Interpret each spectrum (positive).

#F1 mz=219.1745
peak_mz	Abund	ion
57.0704	201	C4H9+ (loss of C11H14O)
82.9453	141
90.9766	21
109.9912	19
124.8895	16
145.1015	18	C11H13+ (loss of C4H10O)
163.1115	92	C11H15O+ (loss of C4H8)
201.1625	22
219.1746	999	precursor
Annotation: Composition C15H23O+; not identified further. This scan alone may not settle the call. Retention time: 394 s.
Possible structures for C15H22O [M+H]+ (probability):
- 3,5-Di-tert-butylbenzaldehyde, CC(C)(C)c1cc(C=O)cc(C(C)(C)C)c1, p=0.11
- none of these, p=0.89

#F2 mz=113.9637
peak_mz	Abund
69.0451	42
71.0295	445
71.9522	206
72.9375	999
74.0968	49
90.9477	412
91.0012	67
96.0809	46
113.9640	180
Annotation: Probably not a sample metabolite as such: iron adduct ion, FeC2H4NO+. Retention time: 395 s.

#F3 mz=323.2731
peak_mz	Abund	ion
81.0702	43	C6H9+
95.0859	126	C7H11+
105.0702	35	C8H9+
109.1010	39	C8H13+
121.1011	54	C9H13+
123.1166	37	C9H15+
135.1169	36	C10H15+ (loss of C14H20)
147.1168	46	C11H15+ (loss of C13H20)
159.1172	148	C12H15+ (loss of C12H20)
161.1323	43	C12H17+ (loss of C12H18)
173.1322	48	C13H17+ (loss of C11H18)
187.1480	53	C14H19+ (loss of C10H16)
213.1640	167	C16H21+ (loss of C8H14)
215.1798	60	C16H23+ (loss of C8H12)
227.1791	61	C17H23+ (loss of C7H12)
229.1960	61	C17H25+ (loss of C7H10)
267.2115	35	C20H27+ (loss of C4H8)
323.2739	999	precursor
Annotation: Ion formula probably C24H35+. Retention time: 396 s.

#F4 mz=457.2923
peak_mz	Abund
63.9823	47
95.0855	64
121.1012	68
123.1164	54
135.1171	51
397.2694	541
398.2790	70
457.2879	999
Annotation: Low-mass fragments fit 135.1171 C10H15+, 123.1164 C9H15+, 121.1012 C9H13+, 95.0855 C7H11+. No confident formula. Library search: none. Retention time: 397 s.

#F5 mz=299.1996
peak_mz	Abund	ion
57.0704	101	C4H9+
64.9212	60
69.0703	67	C5H9+
71.0855	60	C5H11+
85.9400	54
91.9121	90
93.0106	57
107.0853	118	C8H11+ (loss of C12H16O2)
124.8698	63
131.8667	67
133.1010	83	C10H13+ (loss of C10H14O2)
145.1014	347	C11H13+ (loss of C9H14O2)
155.0855	104	C12H11+ (loss of C8H16O2)
159.1171	69	C12H15+ (loss of C8H12O2)
173.9273	66
211.1484	140	C16H19+ (loss of C4H8O2)
253.1957	362	C19H25+ (loss of CH2O2)
299.2008	999	precursor
Annotation: Ion formula probably C20H27O2+. Retention time: 398 s.

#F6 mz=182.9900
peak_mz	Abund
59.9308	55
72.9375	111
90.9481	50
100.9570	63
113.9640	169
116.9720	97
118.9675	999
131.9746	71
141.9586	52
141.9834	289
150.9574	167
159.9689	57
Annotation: Likely inorganic or metal-containing ion. Retention time: 398 s.

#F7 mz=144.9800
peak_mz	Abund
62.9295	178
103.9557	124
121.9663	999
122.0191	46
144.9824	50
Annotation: Likely inorganic or metal-containing ion. This scan alone may not settle the call. Retention time: 398 s.

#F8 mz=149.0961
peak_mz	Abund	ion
79.0542	46	C6H7+ (loss of C4H6O)
80.9482	19
91.0542	22	C7H7+ (loss of C3H6O)
93.0700	160	C7H9+ (loss of C3H4O)
105.0701	65	C8H9+ (loss of C2H4O)
107.0857	32	C8H11+ (loss of C2H2O)
121.0288	56
121.1013	154	C9H13+ (loss of CO)
123.1251	14
149.0963	999	precursor
Annotation: Likely formula C10H12O ([M+H]+, ion C10H13O+). Retention time: 400 s.
Possible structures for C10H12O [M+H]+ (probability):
- Mesitaldehyde, Cc1cc(C)c(C=O)c(C)c1, p=0.10
- Cuminaldehyde, CC(C)c1ccc(C=O)cc1, p=0.03
- 2,4,5-trimethylbenzaldehyde, Cc1cc(C)c(C=O)cc1C, p=0.03
- none of these, p=0.84

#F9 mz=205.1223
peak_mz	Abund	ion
57.0706	187	C4H9+ (loss of C9H8O2)
95.0859	194	C7H11+ (loss of C6H6O2)
107.0859	116	C8H11+ (loss of C5H6O2)
109.1014	156	C8H13+ (loss of C5H4O2)
113.9638	365
121.1017	126	C9H13+ (loss of C4H4O2)
131.0860	120	C10H11+ (loss of C3H6O2)
131.9749	142
135.1175	108	C10H15+ (loss of C3H2O2)
145.1020	112	C11H13+ (loss of C2H4O2)
149.0234	999
149.0968	150	C10H13O+ (loss of C3H4O)
159.1175	115	C12H15+ (loss of CH2O2)
161.1333	169	C12H17+ (loss of CO2)
187.1122	142	C13H15O+ (loss of H2O)
187.1475	260
190.0985	117	C12H14O2+•
205.1225	797	precursor
Annotation: Ion formula probably C13H17O2+. Retention time: 403 s.

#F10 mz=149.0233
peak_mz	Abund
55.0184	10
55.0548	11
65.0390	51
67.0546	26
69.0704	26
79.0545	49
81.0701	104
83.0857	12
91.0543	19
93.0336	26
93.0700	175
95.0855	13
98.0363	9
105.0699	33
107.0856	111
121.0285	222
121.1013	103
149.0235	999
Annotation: Composition C8H5O3+; not identified further. Retention time: 404 s.

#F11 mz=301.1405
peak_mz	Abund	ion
57.0340	346	C3H5O+
57.0704	56	C4H9+
69.0705	107	C5H9+
71.0860	63	C5H11+
75.0444	377	C3H7O2+
83.0862	70	C6H11+
91.9140	75
95.0857	62	C7H11+
109.1012	209	C8H13+ (loss of C8H9NaO4)
133.1010	68	C10H13+ (loss of C6H9NaO4)
134.0958	64
147.1174	117	C11H15+ (loss of C5H7NaO4)
169.1031	59
172.1757	61
178.8903	73
255.2117	126
260.8265	66
301.1419	999	precursor
Annotation: Ion formula probably C16H22NaO4+. This scan alone may not settle the call. Retention time: 404 s.

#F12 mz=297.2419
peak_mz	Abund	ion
67.0546	267	C5H7+
71.0859	999	C5H11+
81.0702	474	C6H9+
83.0859	119	C6H11+
93.0700	115	C7H9+
95.0857	431	C7H11+
99.0807	988	C6H11O+ (loss of C12H22O2)
109.1016	208	C8H13+ (loss of C10H20O3)
119.0858	111	C9H11+ (loss of C9H22O3)
121.1017	105	C9H13+ (loss of C9H20O3)
145.1015	105	C11H13+ (loss of C7H20O3)
147.1170	579	C11H15+ (loss of C7H18O3)
165.1270	101	C11H17O+ (loss of C7H16O2)
243.2107	107	C18H27+ (loss of 3 H2O)
261.2222	203	C18H29O+ (loss of 2 H2O)
279.2319	556	C18H31O2+ (loss of H2O)
281.0523	109
283.0304	227
Annotation: A weak lead: FA 18:2;O, C18H32O3, [M+H]+. Retention time: 405 s.

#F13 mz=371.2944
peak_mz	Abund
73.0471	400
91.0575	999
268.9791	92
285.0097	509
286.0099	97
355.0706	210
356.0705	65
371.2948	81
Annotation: Likely siloxane background ion. Retention time: 406 s.

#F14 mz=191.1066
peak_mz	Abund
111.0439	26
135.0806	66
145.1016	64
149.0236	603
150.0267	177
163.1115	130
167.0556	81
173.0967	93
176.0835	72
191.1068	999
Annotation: Composition C12H15O2+; not identified further. This scan alone may not settle the call. Retention time: 408 s.

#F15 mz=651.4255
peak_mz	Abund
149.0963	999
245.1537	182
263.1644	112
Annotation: Tentative formulas, best first: C40H59O7+, score 0.77. If right, neutral C40H58O7, [M+H]+. Under C40H59O7+: assigned ions: 263.1644 C16H23O3+, 245.1537 C16H21O2+, 149.0963 C10H13O+. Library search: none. Retention time: 409 s.

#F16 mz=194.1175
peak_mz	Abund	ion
58.0657	196	C3H8N+ (loss of C8H8O2)
71.9522	175
107.0491	41	C7H7O+ (loss of C4H9NO)
111.9683	80
112.9670	55
112.9787	63
130.9891	118
135.0442	693	C8H7O2+ (loss of C3H9N)
194.1177	999	precursor
Annotation: Likely formula C11H16NO2 ([M]+, ion C11H16NO2+). Retention time: 411 s.
Possible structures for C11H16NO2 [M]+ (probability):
- (4-carboxyphenyl)methyl-trimethylazanium, C[N+](C)(C)Cc1ccc(C(=O)O)cc1, p=0.48
- (3-carboxyphenyl)methyl-trimethylazanium, C[N+](C)(C)Cc1cccc(C(=O)O)c1, p=0.03
- none of these, p=0.49

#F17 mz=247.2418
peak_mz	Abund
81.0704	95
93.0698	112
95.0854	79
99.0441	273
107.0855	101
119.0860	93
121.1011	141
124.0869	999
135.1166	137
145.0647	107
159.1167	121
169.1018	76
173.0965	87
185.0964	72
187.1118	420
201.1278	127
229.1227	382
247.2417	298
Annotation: Composition C18H31+; not identified further. This scan alone may not settle the call. Some main peaks are unassigned, so the spectrum may be mixed. Retention time: 412 s.

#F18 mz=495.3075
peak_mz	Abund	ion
81.0701	106	C6H9+
83.0857	85	C6H11+
95.0855	105	C7H11+
98.9842	556	H4O4P+
155.0105	999	C3H8O5P+
173.0211	221	C3H10O6P+
229.0473	98	C6H14O7P+
Annotation: Likely formula C24H47O8P ([M+H]+, ion C24H48O8P+). Retention time: 414 s.

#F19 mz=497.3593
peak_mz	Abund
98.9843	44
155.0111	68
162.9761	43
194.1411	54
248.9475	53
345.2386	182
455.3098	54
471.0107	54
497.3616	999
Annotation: Ion formula probably C30H50NaO4+. This scan alone may not settle the call. Retention time: 417 s.

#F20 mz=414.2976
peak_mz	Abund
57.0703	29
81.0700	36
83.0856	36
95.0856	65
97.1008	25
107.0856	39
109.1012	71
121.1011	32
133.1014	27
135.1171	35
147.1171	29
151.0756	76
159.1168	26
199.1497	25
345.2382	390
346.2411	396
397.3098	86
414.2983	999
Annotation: Composition C24H41NNaO3+; not identified further. This ion alone may not settle the call. Retention time: 418 s.

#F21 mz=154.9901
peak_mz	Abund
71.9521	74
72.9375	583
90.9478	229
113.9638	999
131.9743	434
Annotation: Likely inorganic or metal-containing ion. Retention time: 420 s.

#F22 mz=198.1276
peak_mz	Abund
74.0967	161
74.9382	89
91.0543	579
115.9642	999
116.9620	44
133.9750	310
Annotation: Composition C14H16N+; not identified further. Some main peaks are unassigned, so the spectrum may be mixed. Retention time: 424 s.

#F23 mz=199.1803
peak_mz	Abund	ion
55.9685	42
74.0968	999	C4H12N+ (loss of C7H11NO)
90.9768	654
91.0543	569	C7H7+ (loss of C4H16N2O)
92.0576	79
100.0758	308	C5H10NO+ (loss of C6H13N)
116.9621	224
117.9595	904
118.0593	51
134.9723	56
135.9702	320
158.1538	451	C9H20NO+ (loss of C2H3N)
199.1805	461	precursor
Annotation: Ion formula probably C11H23N2O+. Retention time: 424 s.

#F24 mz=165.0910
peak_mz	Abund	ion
67.0546	52	C5H7+ (loss of C5H6O2)
81.0700	24	C6H9+ (loss of C4H4O2)
83.0608	29
95.0859	14	C7H11+ (loss of C3H2O2)
100.0241	14
107.0604	42
109.1014	117	C8H13+ (loss of C2O2)
119.0857	63	C9H11+ (loss of CH2O2)
122.0727	32	C8H10O+•
124.0870	58
137.0962	321	C9H13O+ (loss of CO)
142.9671	184
148.0871	37
165.0912	999	precursor
Annotation: Likely formula C10H12O2 ([M+H]+, ion C10H13O2+). Retention time: 426 s.
Possible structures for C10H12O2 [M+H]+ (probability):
- Duroquinone, CC1=C(C)C(=O)C(C)=C(C)C1=O, p=0.37
- CC1=C2CCC(C)C=C2OC1=O, p=0.04
- none of these, p=0.59

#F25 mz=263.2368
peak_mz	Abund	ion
57.0703	358	C4H9+
67.0546	343	C5H7+ (loss of C13H24O)
71.0859	248	C5H11+ (loss of C13H20O)
81.0701	623	C6H9+ (loss of C12H22O)
93.0701	203	C7H9+ (loss of C11H22O)
95.0856	789	C7H11+ (loss of C11H20O)
107.0855	300	C8H11+ (loss of C10H20O)
109.1012	448	C8H13+ (loss of C10H18O)
119.0857	180	C9H11+ (loss of C9H20O)
121.1013	282	C9H13+ (loss of C9H18O)
123.1170	233	C9H15+ (loss of C9H16O)
133.1012	252	C10H13+ (loss of C8H18O)
135.1169	188	C10H15+ (loss of C8H16O)
141.1273	208	C9H17O+ (loss of C9H14)
147.1171	240	C11H15+ (loss of C7H16O)
161.1326	204	C12H17+ (loss of C6H14O)
245.2272	567	C18H29+ (loss of H2O)
263.2370	999	precursor
Annotation: Composition C18H31O+; not identified further. Retention time: 428 s.

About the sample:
Organism or sample type: Rattus norvegicus
Instrument: Q Exactive
Preparation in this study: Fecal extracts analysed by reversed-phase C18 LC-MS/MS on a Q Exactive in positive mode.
Sample: setting: chronic disruption of rhythms; material: feces; treatment: prebiotic diet
Dataset: ONR Primary - Rat - fecal
